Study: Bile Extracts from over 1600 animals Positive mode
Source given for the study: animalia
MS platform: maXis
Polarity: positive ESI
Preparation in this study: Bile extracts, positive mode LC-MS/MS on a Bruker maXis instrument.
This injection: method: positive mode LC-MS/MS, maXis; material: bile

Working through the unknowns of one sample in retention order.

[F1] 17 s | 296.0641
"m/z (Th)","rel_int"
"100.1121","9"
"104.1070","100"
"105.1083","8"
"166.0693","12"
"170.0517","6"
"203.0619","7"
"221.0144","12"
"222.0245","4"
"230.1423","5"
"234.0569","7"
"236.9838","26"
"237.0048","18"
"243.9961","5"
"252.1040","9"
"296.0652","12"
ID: Low-mass fragments fit 104.1070 C5H14NO+. Often a marker: 104.1070 (choline); isomers are possible.

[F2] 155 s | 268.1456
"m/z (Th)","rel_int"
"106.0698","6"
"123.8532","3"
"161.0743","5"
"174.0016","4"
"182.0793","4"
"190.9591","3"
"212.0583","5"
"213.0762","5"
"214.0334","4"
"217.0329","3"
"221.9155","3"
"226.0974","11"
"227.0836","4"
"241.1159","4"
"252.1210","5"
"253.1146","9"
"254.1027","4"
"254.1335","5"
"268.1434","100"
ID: Tentative composition C16H18N3O+. This scan alone may not settle the call.

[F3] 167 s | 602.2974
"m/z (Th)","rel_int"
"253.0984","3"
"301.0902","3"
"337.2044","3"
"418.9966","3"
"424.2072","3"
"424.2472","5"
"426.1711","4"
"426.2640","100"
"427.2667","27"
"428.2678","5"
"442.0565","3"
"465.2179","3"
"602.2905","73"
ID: Losses from the precursor: C6H8O6 to 426.2640. Tentative formulas, best first: C29H48NO10S+ (score 0.10, explains 90%).

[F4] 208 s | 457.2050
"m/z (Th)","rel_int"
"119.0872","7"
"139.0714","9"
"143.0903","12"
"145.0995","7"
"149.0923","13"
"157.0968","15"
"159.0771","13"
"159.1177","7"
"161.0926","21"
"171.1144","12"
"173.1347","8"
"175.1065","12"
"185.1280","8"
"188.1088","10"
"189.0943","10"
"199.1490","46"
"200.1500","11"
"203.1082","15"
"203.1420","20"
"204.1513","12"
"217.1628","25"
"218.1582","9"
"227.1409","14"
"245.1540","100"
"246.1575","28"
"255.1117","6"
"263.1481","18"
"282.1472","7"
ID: C22H33O10+; most likely C22H32O10 as [M+H]+. No structure assigned. This scan alone may not settle the call.
Annotated peaks: m/z 263.1481 C12H23O6+ (loss of C10H10O4); m/z 245.1540 C16H21O2+; m/z 227.1409 C16H19O+; m/z 203.1420 C14H19O+; m/z 203.1082 C13H15O2+; m/z 199.1490 C15H19+; m/z 159.1177 C12H15+

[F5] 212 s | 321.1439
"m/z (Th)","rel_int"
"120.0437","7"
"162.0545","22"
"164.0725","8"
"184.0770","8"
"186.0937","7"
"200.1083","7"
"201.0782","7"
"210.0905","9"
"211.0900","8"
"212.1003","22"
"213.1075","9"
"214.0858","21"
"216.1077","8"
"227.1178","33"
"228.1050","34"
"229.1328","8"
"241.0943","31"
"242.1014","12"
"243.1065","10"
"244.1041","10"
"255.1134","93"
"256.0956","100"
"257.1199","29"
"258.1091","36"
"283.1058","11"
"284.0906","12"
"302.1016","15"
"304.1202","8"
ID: C16H21N2O5+; most likely C16H20N2O5 as [M+H]+. No structure assigned.
Chance of each structure for C16H20N2O5 [M+H]+: 0.44 Cc1ncc(CO)c(Cc2nc(C)c(O)c(CO)c2CO)c1O; 0.10 Cc1ncc(CO)c(C(CO)c2[nH]cc(C)c(=O)c2CO)c1O; 0.06 Cc1ncc(CO)c(CO)c1Oc1c(C)ncc(CO)c1CO; 0.40 none of these
Annotated peaks: m/z 304.1202 C16H18NO5+ (loss of NH3); m/z 256.0956 C15H14NO3+ (loss of CH7NO2); m/z 255.1134 C15H15N2O2+ (loss of CH6O3); m/z 242.1014 C11H16NO5+ (loss of C5H5N); m/z 229.1328 C14H17N2O+ (loss of C2H4O4); m/z 227.1178 C14H15N2O+ (loss of C2H6O4); m/z 214.0858 C13H12NO2+ (loss of C3H9NO3); m/z 210.0905 C14H12NO+ (loss of C2H9NO4); m/z 200.1083 C13H14NO+ (loss of C3H7NO4); m/z 184.0770 C12H10NO+ (loss of C4H11NO4); m/z 162.0545 C9H8NO2+ (loss of C7H13NO3); m/z 120.0437 C7H6NO+

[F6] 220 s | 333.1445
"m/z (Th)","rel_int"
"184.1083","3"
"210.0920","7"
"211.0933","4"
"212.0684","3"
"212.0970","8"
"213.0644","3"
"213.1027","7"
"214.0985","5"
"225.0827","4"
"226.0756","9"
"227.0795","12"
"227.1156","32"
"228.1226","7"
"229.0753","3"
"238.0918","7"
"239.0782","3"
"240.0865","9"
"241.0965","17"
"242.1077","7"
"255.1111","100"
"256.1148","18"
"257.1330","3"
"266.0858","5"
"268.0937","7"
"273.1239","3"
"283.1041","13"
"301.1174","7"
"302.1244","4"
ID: C17H21N2O5+; most likely C17H20N2O5 as [M+H]+. No structure assigned.
Annotated peaks: m/z 301.1174 C16H17N2O4+ (loss of CH4O); m/z 255.1111 C15H15N2O2+ (loss of C2H6O3); m/z 241.0965 C14H13N2O2+ (loss of C3H8O3); m/z 240.0865 C11H14NO5+ (loss of C6H7N); m/z 228.1226 C11H18NO4+ (loss of C6H3NO); m/z 227.0795 C13H11N2O2+ (loss of C4H10O3); m/z 213.1027 C13H13N2O+ (loss of C4H8O4); m/z 210.0920 C14H12NO+ (loss of C3H9NO4)

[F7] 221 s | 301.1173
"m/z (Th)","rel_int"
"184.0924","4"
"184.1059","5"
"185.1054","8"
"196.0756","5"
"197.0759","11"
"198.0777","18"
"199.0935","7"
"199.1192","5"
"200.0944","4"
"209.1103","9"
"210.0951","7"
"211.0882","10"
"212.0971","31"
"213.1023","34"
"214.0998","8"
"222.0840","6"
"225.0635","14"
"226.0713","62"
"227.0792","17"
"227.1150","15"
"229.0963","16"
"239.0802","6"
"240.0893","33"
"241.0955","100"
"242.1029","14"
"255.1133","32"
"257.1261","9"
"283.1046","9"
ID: C16H17N2O4+; most likely C16H16N2O4 as [M+H]+. No structure assigned.
Annotated peaks: m/z 257.1261 C15H17N2O2+ (loss of CO2); m/z 255.1133 C15H15N2O2+ (loss of CH2O2); m/z 241.0955 C14H13N2O2+ (loss of C2H4O2); m/z 239.0802 C14H11N2O2+ (loss of C2H6O2); m/z 229.0963 C13H13N2O2+ (loss of C3H4O2); m/z 213.1023 C13H13N2O+ (loss of C3H4O3); m/z 211.0882 C13H11N2O+ (loss of C3H6O3); m/z 196.0756 C13H10NO+ (loss of C3H7NO3)

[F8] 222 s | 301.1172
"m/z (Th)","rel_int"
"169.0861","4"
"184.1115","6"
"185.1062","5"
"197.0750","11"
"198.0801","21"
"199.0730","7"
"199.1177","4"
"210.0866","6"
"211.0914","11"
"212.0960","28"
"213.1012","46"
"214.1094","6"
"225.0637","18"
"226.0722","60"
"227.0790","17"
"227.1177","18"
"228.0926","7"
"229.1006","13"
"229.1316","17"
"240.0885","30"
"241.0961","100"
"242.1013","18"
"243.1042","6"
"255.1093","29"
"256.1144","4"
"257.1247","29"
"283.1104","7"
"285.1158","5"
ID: C16H17N2O4+; most likely C16H16N2O4 as [M+H]+. No structure assigned.
Annotated peaks: m/z 241.0961 C14H13N2O2+ (loss of C2H4O2); m/z 229.1316 C14H17N2O+ (loss of C2O3); m/z 227.1177 C14H15N2O+ (loss of C2H2O3); m/z 225.0637 C13H9N2O2+ (loss of C3H8O2); m/z 213.1012 C13H13N2O+ (loss of C3H4O3); m/z 185.1062 C12H13N2+ (loss of C4H4O4); m/z 184.1115 C13H14N+ (loss of C3H3NO4); m/z 169.0861 C9H13O3+ (loss of C7H4N2O)

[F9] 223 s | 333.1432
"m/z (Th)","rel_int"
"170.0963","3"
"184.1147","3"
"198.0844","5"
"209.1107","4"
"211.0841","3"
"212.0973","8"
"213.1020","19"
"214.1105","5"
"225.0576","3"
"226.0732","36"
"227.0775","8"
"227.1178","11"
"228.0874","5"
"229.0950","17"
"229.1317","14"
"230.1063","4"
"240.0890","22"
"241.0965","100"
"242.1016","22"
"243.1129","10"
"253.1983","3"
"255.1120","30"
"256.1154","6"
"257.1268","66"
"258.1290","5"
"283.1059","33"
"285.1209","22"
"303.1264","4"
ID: C17H21N2O5+; most likely C17H20N2O5 as [M+H]+. No structure assigned.
Annotated peaks: m/z 285.1209 C16H17N2O3+ (loss of CH4O2); m/z 283.1059 C16H15N2O3+ (loss of CH6O2); m/z 257.1268 C15H17N2O2+ (loss of C2H4O3); m/z 255.1120 C15H15N2O2+ (loss of C2H6O3); m/z 243.1129 C14H15N2O2+ (loss of C3H6O3); m/z 241.0965 C14H13N2O2+ (loss of C3H8O3); m/z 229.1317 C14H17N2O+ (loss of C3H4O4); m/z 228.0874 C10H14NO5+ (loss of C7H7N); m/z 227.1178 C14H15N2O+ (loss of C3H6O4); m/z 213.1020 C13H13N2O+ (loss of C4H8O4)

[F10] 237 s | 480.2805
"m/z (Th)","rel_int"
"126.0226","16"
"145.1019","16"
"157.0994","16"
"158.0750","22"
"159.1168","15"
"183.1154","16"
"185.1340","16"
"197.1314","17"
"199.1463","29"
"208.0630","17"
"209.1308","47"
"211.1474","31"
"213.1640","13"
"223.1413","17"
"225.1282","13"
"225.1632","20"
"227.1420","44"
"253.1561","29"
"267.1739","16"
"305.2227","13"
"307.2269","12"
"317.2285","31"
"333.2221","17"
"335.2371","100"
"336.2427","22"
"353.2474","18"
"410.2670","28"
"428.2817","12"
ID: Tentatively Taurocholic acid, CC(CCC(=O)NCCS(=O)(=O)O)C1CCC2C3C(O)CC4CC(O)CCC4(C)C3CC(O)C12C (C26H45NO7S, [M+H-2H2O]+). This scan alone may not settle the call.
Chance of each structure for C26H45NO7S [M+H-2H2O]+: 0.56 Taurocholic acid, CC(CCC(=O)NCCS(=O)(=O)O)C1CCC2C3C(O)CC4CC(O)CCC4(C)C3CC(O)C12C; 0.06 CC(CCC(=O)NCCS(=O)(=O)O)C1CCC2C3(O)CCC4CC(O)CCC4(C)C3CC(O)C12C; 0.38 none of these
Annotated peaks: m/z 410.2670 C26H36NO3+ (loss of H6O2S); m/z 353.2474 C24H33O2+ (loss of C2H9NO3S); m/z 307.2269 C19H31O3+ (loss of C7H11NO2S); m/z 267.1739 C19H23O+; m/z 227.1420 C16H19O+; m/z 225.1632 C17H21+; m/z 225.1282 C16H17O+; m/z 213.1640 C16H21+; m/z 211.1474 C16H19+; m/z 209.1308 C16H17+; m/z 208.0630 C7H14NO4S+; m/z 199.1463 C15H19+; m/z 197.1314 C15H17+; m/z 183.1154 C14H15+; m/z 159.1168 C12H15+; m/z 145.1019 C11H13+; m/z 126.0226 C2H8NO3S+

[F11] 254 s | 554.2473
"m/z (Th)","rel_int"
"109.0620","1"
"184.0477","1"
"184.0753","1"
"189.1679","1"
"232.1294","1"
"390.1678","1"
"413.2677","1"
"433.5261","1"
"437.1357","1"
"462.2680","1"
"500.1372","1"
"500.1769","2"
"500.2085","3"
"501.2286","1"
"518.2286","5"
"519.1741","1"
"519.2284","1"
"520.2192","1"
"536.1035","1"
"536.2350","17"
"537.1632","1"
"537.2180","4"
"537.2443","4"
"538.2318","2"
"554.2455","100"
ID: Losses from the precursor: H2O to 536.2350, 2 H2O to 518.2286.

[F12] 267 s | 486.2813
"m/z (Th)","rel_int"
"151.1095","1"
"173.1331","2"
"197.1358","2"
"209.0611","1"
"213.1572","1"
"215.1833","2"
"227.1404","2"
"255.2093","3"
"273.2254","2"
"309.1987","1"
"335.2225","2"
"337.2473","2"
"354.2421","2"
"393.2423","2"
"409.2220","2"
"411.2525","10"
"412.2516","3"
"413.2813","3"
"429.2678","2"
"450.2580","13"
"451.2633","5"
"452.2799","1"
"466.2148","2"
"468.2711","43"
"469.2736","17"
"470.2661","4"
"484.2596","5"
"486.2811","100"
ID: C26H41NNaO6+; most likely C26H41NO6 as [M+Na]+. No structure assigned. This scan alone may not settle the call.
Annotated peaks: m/z 486.2811 C26H41NNaO6+ (precursor); m/z 468.2711 C26H39NNaO5+ (loss of H2O); m/z 335.2225 C20H31O4+ (loss of C6H10NNaO2)

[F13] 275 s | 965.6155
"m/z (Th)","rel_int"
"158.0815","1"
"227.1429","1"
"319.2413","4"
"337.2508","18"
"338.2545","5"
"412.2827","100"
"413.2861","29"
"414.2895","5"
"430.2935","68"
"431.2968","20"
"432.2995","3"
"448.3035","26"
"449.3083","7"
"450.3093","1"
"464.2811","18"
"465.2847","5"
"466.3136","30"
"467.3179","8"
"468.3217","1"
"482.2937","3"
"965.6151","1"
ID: Tentative composition C54H93O10S2+. This ion alone may not settle the call.
Annotated peaks: m/z 965.6151 C54H93O10S2+ (precursor); m/z 337.2508 C24H33O+

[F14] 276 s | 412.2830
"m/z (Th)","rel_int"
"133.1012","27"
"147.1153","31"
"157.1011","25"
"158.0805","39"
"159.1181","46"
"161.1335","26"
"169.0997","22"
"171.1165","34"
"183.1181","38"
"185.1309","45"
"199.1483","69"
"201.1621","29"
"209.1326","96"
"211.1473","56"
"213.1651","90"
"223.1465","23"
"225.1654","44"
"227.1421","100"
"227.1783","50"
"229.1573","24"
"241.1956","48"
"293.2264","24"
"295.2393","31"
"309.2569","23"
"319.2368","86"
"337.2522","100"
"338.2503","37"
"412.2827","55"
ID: C26H38NO3+; most likely C26H41NO5 as [M+H-2H2O]+. No structure assigned. Likely class: Steroids and steroid derivatives.
Annotated peaks: m/z 412.2827 C26H38NO3+ (precursor); m/z 338.2503 C23H32NO+ (loss of C3H6O2); m/z 337.2522 C24H33O+ (loss of C2H5NO2); m/z 309.2569 C23H33+ (loss of C3H5NO3); m/z 295.2393 C22H31+ (loss of C4H7NO3); m/z 293.2264 C22H29+ (loss of C4H9NO3); m/z 241.1956 C18H25+ (loss of C8H13NO3); m/z 229.1573 C16H21O+ (loss of C10H17NO2); m/z 227.1783 C17H23+ (loss of C9H15NO3); m/z 227.1421 C16H19O+ (loss of C10H19NO2); m/z 225.1654 C17H21+ (loss of C9H17NO3); m/z 223.1465 C17H19+ (loss of C9H19NO3); m/z 213.1651 C16H21+ (loss of C10H17NO3); m/z 211.1473 C16H19+; m/z 209.1326 C16H17+; m/z 201.1621 C15H21+; m/z 199.1483 C15H19+; m/z 185.1309 C14H17+; m/z 183.1181 C14H15+; m/z 171.1165 C13H15+; m/z 169.0997 C13H13+; m/z 161.1335 C12H17+; m/z 158.0805 C7H12NO3+; m/z 157.1011 C12H13+; m/z 133.1012 C10H13+

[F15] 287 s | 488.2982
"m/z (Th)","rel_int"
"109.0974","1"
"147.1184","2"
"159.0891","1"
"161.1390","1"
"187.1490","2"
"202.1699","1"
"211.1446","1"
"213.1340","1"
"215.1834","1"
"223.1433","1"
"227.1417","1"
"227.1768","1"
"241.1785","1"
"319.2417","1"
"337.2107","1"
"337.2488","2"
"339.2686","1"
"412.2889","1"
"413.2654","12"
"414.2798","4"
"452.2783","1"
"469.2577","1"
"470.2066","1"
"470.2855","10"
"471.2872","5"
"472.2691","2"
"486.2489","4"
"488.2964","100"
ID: Tentatively glycocholic acid, CC(CCC(=O)NCC(=O)O)C1CCC2C3C(O)CC4CC(O)CCC4(C)C3CC(O)C12C or a related isomer (C26H43NO6, [M+Na]+). Likely class: Steroids and steroid derivatives.
Annotated peaks: m/z 488.2964 C26H43NNaO6+ (precursor); m/z 472.2691 C25H39NNaO6+ (loss of CH4); m/z 470.2855 C26H41NNaO5+ (loss of H2O); m/z 413.2654 C24H38NaO4+ (loss of C2H5NO2); m/z 339.2686 C24H35O+ (loss of C2H8NNaO5); m/z 337.2488 C22H34NaO+ (loss of C4H9NO5); m/z 337.2107 C21H30NaO2+ (loss of C5H13NO4); m/z 187.1490 C14H19+

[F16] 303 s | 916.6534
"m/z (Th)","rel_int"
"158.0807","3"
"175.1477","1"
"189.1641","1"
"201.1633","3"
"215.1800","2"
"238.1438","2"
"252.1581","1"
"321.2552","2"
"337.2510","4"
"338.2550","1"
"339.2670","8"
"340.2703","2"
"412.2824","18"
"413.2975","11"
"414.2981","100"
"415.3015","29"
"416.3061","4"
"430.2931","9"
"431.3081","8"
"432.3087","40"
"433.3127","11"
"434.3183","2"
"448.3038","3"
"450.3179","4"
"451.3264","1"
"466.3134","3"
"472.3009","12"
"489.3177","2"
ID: Tentative composition C52H90N3O10+. This ion alone may not settle the call.
Annotated peaks: m/z 339.2670 C24H35O+

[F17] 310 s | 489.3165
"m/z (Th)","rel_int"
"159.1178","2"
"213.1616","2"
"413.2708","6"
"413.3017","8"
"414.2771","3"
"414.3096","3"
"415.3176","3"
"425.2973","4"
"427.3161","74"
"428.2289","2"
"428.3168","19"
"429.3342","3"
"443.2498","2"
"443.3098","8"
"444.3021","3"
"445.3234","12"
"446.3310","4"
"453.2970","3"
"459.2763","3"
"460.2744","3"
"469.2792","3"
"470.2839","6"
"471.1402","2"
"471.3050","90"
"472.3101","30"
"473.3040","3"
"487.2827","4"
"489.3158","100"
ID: C27H46NaO6+; most likely C27H46O6 as [M+Na]+. No structure assigned. Likely class: Steroids and steroid derivatives.
Chance of each structure for C27H46O6 [M+Na]+: 0.07 CC(CCC(O)C(C)C(=O)O)C1CCC2C3C(O)CC4CC(O)CCC4(C)C3CC(O)C12C; 0.05 CC(CCCC(C)(O)C(=O)O)C1CCC2C3C(O)CC4CC(O)CCC4(C)C3CC(O)C12C; 0.88 none of these
Annotated peaks: m/z 489.3158 C27H46NaO6+ (precursor); m/z 471.3050 C27H44NaO5+ (loss of H2O); m/z 443.3098 C26H44NaO4+ (loss of CH2O2); m/z 427.3161 C26H44NaO3+ (loss of CH2O3)

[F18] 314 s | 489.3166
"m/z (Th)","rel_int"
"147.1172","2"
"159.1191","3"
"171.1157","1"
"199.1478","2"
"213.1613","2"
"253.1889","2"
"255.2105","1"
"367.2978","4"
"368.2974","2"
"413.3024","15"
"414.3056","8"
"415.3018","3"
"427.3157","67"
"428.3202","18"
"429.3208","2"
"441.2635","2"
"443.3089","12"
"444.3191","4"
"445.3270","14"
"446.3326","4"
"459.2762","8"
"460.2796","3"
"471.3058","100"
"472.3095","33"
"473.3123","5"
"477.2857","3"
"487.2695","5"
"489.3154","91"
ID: C27H46NaO6+; most likely C27H46O6 as [M+Na]+. No structure assigned. Likely class: Steroids and steroid derivatives.
Chance of each structure for C27H46O6 [M+Na]+: 0.07 CC(CCC(O)C(C)C(=O)O)C1CCC2C3C(O)CC4CC(O)CCC4(C)C3CC(O)C12C; 0.05 CC(CCCC(C)(O)C(=O)O)C1CCC2C3C(O)CC4CC(O)CCC4(C)C3CC(O)C12C; 0.88 none of these
Annotated peaks: m/z 489.3154 C27H46NaO6+ (precursor); m/z 471.3058 C27H44NaO5+ (loss of H2O); m/z 445.3270 C26H46NaO4+ (loss of CO2); m/z 427.3157 C26H44NaO3+ (loss of CH2O3)

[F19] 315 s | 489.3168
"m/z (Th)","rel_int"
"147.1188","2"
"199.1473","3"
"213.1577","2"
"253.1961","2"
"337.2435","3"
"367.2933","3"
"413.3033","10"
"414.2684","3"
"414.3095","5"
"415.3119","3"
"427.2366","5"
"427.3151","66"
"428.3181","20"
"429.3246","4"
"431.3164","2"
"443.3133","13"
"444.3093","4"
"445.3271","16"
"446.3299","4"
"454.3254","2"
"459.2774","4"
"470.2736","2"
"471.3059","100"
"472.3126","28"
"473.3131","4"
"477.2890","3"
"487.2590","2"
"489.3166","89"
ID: C27H46NaO6+; most likely C27H46O6 as [M+Na]+. No structure assigned. Likely class: Steroids and steroid derivatives.
Chance of each structure for C27H46O6 [M+Na]+: 0.07 CC(CCC(O)C(C)C(=O)O)C1CCC2C3C(O)CC4CC(O)CCC4(C)C3CC(O)C12C; 0.05 CC(CCCC(C)(O)C(=O)O)C1CCC2C3C(O)CC4CC(O)CCC4(C)C3CC(O)C12C; 0.88 none of these
Annotated peaks: m/z 489.3166 C27H46NaO6+ (precursor); m/z 471.3059 C27H44NaO5+ (loss of H2O); m/z 445.3271 C26H46NaO4+ (loss of CO2); m/z 443.3133 C26H44NaO4+ (loss of CH2O2); m/z 427.3151 C26H44NaO3+ (loss of CH2O3)
